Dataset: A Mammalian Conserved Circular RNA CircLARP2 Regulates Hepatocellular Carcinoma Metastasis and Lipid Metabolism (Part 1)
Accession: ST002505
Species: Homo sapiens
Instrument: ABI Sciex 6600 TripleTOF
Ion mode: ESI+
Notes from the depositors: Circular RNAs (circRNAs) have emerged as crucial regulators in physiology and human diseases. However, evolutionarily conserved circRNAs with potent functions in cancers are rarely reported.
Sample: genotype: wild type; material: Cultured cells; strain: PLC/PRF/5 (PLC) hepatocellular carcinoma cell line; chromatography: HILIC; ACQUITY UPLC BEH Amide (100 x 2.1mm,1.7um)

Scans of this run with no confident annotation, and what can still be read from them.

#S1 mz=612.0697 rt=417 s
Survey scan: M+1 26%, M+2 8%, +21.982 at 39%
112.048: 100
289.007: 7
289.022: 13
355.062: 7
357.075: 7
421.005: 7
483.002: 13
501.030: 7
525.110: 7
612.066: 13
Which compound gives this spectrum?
Ion formula probably C18H24N5O15P2+. This scan alone may not settle the call.

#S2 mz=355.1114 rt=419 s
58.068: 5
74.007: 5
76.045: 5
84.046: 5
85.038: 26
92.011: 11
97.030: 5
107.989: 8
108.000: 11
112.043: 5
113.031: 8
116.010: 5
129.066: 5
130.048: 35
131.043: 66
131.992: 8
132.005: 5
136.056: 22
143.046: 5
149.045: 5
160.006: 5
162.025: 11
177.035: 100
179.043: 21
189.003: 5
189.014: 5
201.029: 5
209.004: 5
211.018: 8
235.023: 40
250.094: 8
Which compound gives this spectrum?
By mass alone: 97.030 C5H5O2+, 84.046 C4H6NO+.

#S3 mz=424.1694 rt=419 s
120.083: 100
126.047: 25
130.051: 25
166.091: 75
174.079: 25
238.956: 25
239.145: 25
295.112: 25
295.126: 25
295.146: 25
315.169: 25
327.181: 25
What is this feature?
Likely formula C19H25N3O8 ([M+H]+, ion C19H26N3O8+). The spectrum may be mixed.

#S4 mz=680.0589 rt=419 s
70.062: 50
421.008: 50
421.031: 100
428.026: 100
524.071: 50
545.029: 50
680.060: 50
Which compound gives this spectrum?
Ion formula probably C19H25N5NaO17P2+. This ion alone may not settle the call. The spectrum may be mixed.

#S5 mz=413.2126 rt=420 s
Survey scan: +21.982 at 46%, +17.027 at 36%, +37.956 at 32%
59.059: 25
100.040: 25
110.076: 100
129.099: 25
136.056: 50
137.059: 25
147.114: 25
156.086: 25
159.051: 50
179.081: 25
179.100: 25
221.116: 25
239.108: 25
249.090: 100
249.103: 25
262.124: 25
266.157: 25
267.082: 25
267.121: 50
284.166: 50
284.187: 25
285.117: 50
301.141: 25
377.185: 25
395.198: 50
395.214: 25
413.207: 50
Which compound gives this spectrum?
By mass alone: 100.040 C4H6NO2+, 59.059 C2H7N2+.

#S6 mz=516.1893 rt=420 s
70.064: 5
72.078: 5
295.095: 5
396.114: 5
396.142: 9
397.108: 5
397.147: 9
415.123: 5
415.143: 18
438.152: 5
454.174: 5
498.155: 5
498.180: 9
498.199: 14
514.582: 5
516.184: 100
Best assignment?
Precursor loses H2O to 498.180. By mass alone: 70.064 C4H8N+.

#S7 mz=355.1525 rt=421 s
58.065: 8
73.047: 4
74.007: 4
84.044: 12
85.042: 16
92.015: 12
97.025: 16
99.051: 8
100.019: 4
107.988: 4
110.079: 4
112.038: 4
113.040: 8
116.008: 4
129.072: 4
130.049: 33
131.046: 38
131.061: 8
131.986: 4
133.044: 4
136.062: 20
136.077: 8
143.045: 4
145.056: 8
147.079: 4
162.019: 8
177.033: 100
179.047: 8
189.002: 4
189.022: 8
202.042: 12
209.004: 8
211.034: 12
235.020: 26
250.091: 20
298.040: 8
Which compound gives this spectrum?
The ion is C14H23N6O3S+. This scan alone may not settle the call. The spectrum may be mixed.
Chance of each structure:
  S-Adenosylmethioninamine, C[S+](CCCN)CC1OC(n2cnc3c(N)ncnc32)C(O)C1O as [M]+: 0.30
  C[S+](CCCN)CC1OC(n2cnc3c(N)ncnc32)C(O)C1[O-] as [M+H]+: 0.03
  not listed: 0.67
Peak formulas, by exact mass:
  58.065 C3H8N+
  74.007 C2H4NS+
  84.044 C4H6NO+
  113.040 C9H5+
  129.072 C7H13S+
  130.049 C5H8NO3+
  131.046 C4H7N2O3+
  131.061 C8H7N2+
  133.044 C4H9N2OS+
  136.062 C5H6N5+
  143.045 C5H7N2O3+
  189.022 C8H5N4S+
  211.034 C12H7N2S+

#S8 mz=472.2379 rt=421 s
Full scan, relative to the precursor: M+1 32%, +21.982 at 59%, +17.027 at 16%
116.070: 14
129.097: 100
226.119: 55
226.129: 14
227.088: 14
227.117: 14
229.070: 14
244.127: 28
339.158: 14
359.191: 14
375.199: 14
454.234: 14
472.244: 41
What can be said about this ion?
Likely formula C20H33N5O8 ([M+H]+, ion C20H34N5O8+). Likely class: Carboxylic acids and derivatives.
Chance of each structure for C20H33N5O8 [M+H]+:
  CC(=O)NC(C)C(=O)NC(CC(=O)O)C(=O)NC(CCCCN)C(=O)N1CCCC1C(=O)O: 0.53
  not listed: 0.47
Peak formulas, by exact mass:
  116.070 C5H10NO2+
  226.119 C10H16N3O3+
  227.088 C6H15N2O7+
  227.117 C14H15N2O+
  359.191 C15H27N4O6+
  472.244 C20H34N5O8+ (precursor)

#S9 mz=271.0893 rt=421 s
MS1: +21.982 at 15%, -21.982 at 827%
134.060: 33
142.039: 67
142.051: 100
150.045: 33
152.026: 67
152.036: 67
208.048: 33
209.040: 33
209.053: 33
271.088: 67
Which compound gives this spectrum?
Likely formula C9H16N2O6 ([M+Na]+, ion C9H16N2NaO6+). Likely class: Carboxylic acids and derivatives. This scan alone may not settle the call.
Chance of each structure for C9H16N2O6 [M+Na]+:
  gamma-glutamylthreonine, CC(O)C(NC(=O)CCC(N)C(=O)O)C(=O)O: 0.16
  Glu-Thr, CC(O)C(NC(=O)C(N)CCC(=O)O)C(=O)O: 0.03
  not listed: 0.81
Peak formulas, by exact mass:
  134.060 C8H8NO+
  142.051 C6H8NO3+
  209.040 C8H10NaO5+ (loss of CH6N2O)
  209.053 C7H10N2NaO4+ (loss of C2H6O2)
  271.088 C9H16N2NaO6+ (precursor)

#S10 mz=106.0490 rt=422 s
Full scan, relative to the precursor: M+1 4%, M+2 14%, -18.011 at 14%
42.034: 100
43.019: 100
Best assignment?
[M+H]+ of C3H7NO3, probably SERINE, NC(CO)C(=O)O. Likely class: Carboxylic acids and derivatives. This scan alone may not settle the call.
Chance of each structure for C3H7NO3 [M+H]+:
  SERINE, NC(CO)C(=O)O: 0.73
  not listed: 0.27
Peak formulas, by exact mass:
  42.034 C2H4N+ (loss of CH2O2 + H2O)

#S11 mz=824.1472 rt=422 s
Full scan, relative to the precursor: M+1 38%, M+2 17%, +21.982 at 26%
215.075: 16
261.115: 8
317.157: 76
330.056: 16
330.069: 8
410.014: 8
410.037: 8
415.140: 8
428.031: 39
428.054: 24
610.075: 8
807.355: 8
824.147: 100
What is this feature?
[M+H]+ of C24H40N7O17P3S, probably Propionyl-CoA, CCC(=O)SCCNC(=O)CCNC(=O)C(O)C(C)(C)COP(=O)(O)OP(=O)(O)OCC1OC(n2cnc3c(N)ncnc32)C(O)C1OP(=O)(O)O. Likely class: Fatty Acyls.
Chance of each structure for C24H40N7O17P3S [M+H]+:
  Propionyl-CoA, CCC(=O)SCCNC(=O)CCNC(=O)C(O)C(C)(C)COP(=O)(O)OP(=O)(O)OCC1OC(n2cnc3c(N)ncnc32)C(O)C1OP(=O)(O)O: 0.81
  CC(=O)CSCCNC(=O)CCNC(=O)C(O)C(C)(C)COP(=O)(O)OP(=O)(O)OCC1OC(n2cnc3c(N)ncnc32)C(O)C1OP(=O)(O)O: 0.14
  not listed: 0.05

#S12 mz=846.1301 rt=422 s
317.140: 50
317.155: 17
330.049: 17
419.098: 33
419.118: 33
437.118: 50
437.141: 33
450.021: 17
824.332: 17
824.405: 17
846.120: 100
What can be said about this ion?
[M+Na]+ of C24H40N7O17P3S, probably Propionyl-CoA, CCC(=O)SCCNC(=O)CCNC(=O)C(O)C(C)(C)COP(=O)(O)OP(=O)(O)OCC1OC(n2cnc3c(N)ncnc32)C(O)C1OP(=O)(O)O. Likely class: Fatty Acyls. The spectrum may be mixed.
Chance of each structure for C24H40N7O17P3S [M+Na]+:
  Propionyl-CoA, CCC(=O)SCCNC(=O)CCNC(=O)C(O)C(C)(C)COP(=O)(O)OP(=O)(O)OCC1OC(n2cnc3c(N)ncnc32)C(O)C1OP(=O)(O)O: 0.75
  CC(=O)CSCCNC(=O)CCNC(=O)C(O)C(C)(C)COP(=O)(O)OP(=O)(O)OCC1OC(n2cnc3c(N)ncnc32)C(O)C1OP(=O)(O)O: 0.11
  CSC(=O)CCCNC(=O)CCNC(=O)C(O)C(C)(C)COP(=O)(O)OP(=O)(O)OCC1OC(n2cnc3c(N)ncnc32)C(O)C1OP(=O)(O)O: 0.04
  not listed: 0.10

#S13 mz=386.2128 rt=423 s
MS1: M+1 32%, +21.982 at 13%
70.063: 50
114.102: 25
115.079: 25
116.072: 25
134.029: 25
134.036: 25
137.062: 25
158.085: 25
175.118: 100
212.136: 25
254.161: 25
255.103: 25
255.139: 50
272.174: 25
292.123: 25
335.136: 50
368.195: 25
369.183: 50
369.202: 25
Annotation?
By mass alone: 116.072 C5H10NO2+, 114.102 C5H12N3+.

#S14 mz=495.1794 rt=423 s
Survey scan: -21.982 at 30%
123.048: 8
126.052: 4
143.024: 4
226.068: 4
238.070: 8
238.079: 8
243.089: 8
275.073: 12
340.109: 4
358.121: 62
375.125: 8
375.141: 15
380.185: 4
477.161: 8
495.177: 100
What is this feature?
Unknown.

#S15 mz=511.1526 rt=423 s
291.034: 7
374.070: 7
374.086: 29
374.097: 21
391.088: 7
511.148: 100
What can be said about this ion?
Formula candidates: C22H27N2O12+ (score 0.09, explains 100%).

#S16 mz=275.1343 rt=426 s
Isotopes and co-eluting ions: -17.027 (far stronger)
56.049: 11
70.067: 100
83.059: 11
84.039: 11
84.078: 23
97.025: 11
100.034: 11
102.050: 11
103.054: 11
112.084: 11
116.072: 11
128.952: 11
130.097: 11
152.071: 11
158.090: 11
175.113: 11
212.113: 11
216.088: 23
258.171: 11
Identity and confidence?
Ion formula probably C8H24N2O6P+. This ion alone may not settle the call. Some main peaks are unassigned, so the spectrum may be mixed.
